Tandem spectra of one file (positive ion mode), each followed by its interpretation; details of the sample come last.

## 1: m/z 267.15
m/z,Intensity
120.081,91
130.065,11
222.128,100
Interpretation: Fragments with one fitting formula: 130.065 C9H8N+, 120.081 C8H10N+. Possible markers: 120.081 (phenylalanine immonium). Eluted at 11.2 min.

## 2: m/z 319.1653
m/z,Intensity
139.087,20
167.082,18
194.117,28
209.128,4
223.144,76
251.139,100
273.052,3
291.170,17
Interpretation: Fragments with one fitting formula: 167.082 C8H11N2O2+, 139.087 C7H11N2O+. Eluted at 11.6 min.

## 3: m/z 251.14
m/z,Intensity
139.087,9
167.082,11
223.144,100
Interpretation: Fragments with one fitting formula: 167.082 C8H11N2O2+, 139.087 C7H11N2O+. Eluted at 11.6 min.

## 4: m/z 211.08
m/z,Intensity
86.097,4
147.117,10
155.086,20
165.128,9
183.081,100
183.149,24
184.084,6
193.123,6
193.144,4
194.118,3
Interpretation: Fragments with one fitting formula: 147.117 C11H15+. Eluted at 12.3 min.

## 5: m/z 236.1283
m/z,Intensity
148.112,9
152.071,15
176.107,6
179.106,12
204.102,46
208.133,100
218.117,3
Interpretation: Fragments with one fitting formula: 152.071 C8H10NO2+, 148.112 C10H14N+. Eluted at 12.5 min.

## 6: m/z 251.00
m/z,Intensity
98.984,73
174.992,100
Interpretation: Reads as inorganic or metal-containing ion. Eluted at 13.3 min.

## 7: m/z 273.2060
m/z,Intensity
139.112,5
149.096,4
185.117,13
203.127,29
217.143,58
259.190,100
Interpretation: Fragments with one fitting formula: 139.112 C9H15O+. Eluted at 25.1 min.

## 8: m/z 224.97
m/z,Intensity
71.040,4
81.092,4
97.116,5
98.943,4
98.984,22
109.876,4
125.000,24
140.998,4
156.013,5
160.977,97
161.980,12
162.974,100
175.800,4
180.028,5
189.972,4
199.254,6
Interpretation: Reads as inorganic or metal-containing ion. Eluted at 26.6 min.

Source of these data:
Organism listed for the study: Bacteria
Acquired on: LTQ Orbitrap
Medium: ISP-2 broth with sea salt
Method: LTQ Orbitrap positive mode
Strain: isolate KP048
Material: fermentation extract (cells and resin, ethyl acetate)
Title: Using molecular networking for microbial secondary metabolite bioprocessing
Tags: Actinomycetes, Bacillus
